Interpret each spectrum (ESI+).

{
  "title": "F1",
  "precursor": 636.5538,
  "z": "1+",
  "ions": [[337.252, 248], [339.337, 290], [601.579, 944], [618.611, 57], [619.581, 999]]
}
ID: Likely inorganic or metal-containing ion. (p = 0.80). RT = 22.6 min

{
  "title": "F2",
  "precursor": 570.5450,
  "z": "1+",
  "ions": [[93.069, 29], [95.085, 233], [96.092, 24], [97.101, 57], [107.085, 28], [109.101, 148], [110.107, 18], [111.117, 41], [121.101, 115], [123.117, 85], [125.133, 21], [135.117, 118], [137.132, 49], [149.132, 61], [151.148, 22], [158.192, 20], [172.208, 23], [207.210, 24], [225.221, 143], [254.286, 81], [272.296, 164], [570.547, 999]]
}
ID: Fragments with one fitting formula: 151.148 C11H19+, 149.132 C11H17+, 137.132 C10H17+, 135.117 C10H15+, 125.133 C9H17+, 123.117 C9H15+, 121.101 C9H13+, 111.117 C8H15+, 109.101 C8H13+, 107.085 C8H11+, 97.101 C7H13+, 95.085 C7H11+, 93.069 C7H9+. RT = 22.6 min

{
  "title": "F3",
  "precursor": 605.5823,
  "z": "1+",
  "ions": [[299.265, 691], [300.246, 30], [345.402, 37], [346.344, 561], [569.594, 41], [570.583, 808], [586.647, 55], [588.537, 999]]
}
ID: Likely inorganic or metal-containing ion. This scan alone may not settle the call. (p = 0.78). RT = 22.6 min

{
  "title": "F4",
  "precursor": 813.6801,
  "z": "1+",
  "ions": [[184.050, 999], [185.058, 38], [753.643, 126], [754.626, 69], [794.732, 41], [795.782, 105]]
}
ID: Tentative composition C47H94N2O6P+. This scan alone may not settle the call. RT = 22.6 min

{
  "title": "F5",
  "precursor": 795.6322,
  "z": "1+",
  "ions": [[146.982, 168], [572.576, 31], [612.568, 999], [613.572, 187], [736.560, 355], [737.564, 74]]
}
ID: Likely formula C44H89N2O6P ([M+Na]+, ion C44H89N2NaO6P+). Class: Sphingolipids. (p = 0.78). RT = 22.6 min.
Peak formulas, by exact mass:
146.982: C2H5NaO4P+
736.560: C41H80NNaO6P+ (loss of C3H9N)

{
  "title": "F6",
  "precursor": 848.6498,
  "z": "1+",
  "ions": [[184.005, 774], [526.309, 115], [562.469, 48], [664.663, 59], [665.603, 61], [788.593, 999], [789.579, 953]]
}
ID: [M+H]+ of PC O-42:6, C50H90NO7P. This scan alone may not settle the call. (p = 0.92). RT = 22.7 min.
Peak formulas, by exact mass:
665.603: C49H77+
788.593: C47H83NO6P+ (loss of C3H8O)
789.579: C47H82O7P+ (loss of C3H9N)

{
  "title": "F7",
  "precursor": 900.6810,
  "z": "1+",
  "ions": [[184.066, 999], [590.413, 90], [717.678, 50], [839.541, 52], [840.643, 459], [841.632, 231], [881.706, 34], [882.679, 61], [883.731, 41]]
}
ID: Tentative composition C54H95NO7P+. This scan alone may not settle the call. RT = 22.7 min

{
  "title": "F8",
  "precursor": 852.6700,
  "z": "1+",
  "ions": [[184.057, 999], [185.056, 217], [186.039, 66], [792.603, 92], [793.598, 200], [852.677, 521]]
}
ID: Tentative composition C50H93NO7P+. What was isolated is the M+2 isotope of that ion. RT = 22.8 min

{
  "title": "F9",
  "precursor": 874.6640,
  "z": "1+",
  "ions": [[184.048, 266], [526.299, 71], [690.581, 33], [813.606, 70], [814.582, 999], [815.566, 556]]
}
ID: Tentative composition C52H93NO7P+. This scan alone may not settle the call. (p = 0.73). RT = 22.9 min.
Peak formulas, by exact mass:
814.582: C49H83O7P+•

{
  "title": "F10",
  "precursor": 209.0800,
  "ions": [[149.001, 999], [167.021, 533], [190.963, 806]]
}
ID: Composition C11H13O4+; not identified further. This scan alone may not settle the call. Much of the strong signal is not assigned to this ion. RT = 22.9 min

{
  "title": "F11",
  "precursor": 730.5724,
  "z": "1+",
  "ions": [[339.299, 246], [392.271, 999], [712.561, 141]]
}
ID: Tentative composition C41H81NO7P+. Class: Glycerophospholipids. (p = 0.75). RT = 22.9 min.
Peak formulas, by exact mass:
712.561: C41H79NO6P+ (loss of H2O)

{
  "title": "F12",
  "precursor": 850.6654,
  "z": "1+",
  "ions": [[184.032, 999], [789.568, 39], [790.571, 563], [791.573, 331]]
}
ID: Tentative composition C50H93NO7P+. RT = 23.0 min

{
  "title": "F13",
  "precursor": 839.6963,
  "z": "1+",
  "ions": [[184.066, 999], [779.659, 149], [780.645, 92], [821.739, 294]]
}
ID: Tentative composition C49H96N2O6P+. This scan alone may not settle the call. RT = 23.3 min

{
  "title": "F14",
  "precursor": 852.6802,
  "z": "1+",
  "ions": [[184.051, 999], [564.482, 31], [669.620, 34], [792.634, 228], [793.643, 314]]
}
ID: Tentative composition C50H95NO7P+. This scan alone may not settle the call. (p = 0.70). RT = 23.3 min.
Peak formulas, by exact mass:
793.643: C48H90O6P+ (loss of C2H5NO)

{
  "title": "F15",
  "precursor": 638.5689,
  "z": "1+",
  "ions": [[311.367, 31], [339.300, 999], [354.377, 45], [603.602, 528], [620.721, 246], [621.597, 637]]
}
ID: Tentative composition C39H76NO5+. This scan alone may not settle the call. Much of the strong signal is not assigned to this ion. RT = 23.3 min

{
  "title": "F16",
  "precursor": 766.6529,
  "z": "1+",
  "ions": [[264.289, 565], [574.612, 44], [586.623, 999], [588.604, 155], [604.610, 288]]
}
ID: Composition C46H88NO7+; not identified further. This scan alone may not settle the call. RT = 23.5 min

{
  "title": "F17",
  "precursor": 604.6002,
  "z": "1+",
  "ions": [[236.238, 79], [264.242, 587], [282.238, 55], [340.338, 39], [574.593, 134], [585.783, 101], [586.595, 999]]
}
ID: Composition C40H78NO2+; not identified further. This scan alone may not settle the call. RT = 23.5 min

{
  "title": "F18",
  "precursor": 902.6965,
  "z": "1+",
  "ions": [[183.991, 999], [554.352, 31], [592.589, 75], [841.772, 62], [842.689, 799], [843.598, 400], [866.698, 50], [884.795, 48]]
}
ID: Tentative composition C54H97NO7P+. This scan alone may not settle the call. (p = 0.75). RT = 23.6 min.
Peak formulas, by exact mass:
183.991: C7H5O4P+•
842.689: C53H95O5P+•

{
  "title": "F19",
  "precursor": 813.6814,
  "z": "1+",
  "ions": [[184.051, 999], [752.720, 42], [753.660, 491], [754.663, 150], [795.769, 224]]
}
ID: Likely the lipid SM 42:2;O2 (C47H93N2O6P, [M+H]+). This scan alone may not settle the call. (p = 0.74). RT = 23.6 min.
Peak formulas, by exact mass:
753.660: C45H90N2O4P+ (loss of C2H4O2)

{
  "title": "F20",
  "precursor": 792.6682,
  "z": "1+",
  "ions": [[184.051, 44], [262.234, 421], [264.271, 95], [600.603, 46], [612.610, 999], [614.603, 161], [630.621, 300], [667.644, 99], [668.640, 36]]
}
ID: Tentative composition C48H90NO7+. RT = 23.6 min

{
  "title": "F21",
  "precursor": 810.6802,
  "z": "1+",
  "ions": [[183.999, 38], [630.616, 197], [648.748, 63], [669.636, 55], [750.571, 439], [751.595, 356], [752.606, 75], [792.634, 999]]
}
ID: Tentative composition C48H92NO8+. This scan alone may not settle the call. Much of the strong signal is not assigned to this ion. RT = 23.6 min

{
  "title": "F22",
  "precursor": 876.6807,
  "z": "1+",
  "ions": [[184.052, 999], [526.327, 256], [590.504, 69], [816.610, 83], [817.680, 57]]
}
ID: Likely the lipid PC O-44:6 (C52H94NO7P, [M+H]+). This scan alone may not settle the call. (p = 0.71). RT = 23.7 min.
Peak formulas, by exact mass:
526.327: C28H49NO6P+
817.680: C51H94O5P+ (loss of CHNO2)

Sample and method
Species: Homo sapiens
Instrument: LTQ Velos ETD
Sample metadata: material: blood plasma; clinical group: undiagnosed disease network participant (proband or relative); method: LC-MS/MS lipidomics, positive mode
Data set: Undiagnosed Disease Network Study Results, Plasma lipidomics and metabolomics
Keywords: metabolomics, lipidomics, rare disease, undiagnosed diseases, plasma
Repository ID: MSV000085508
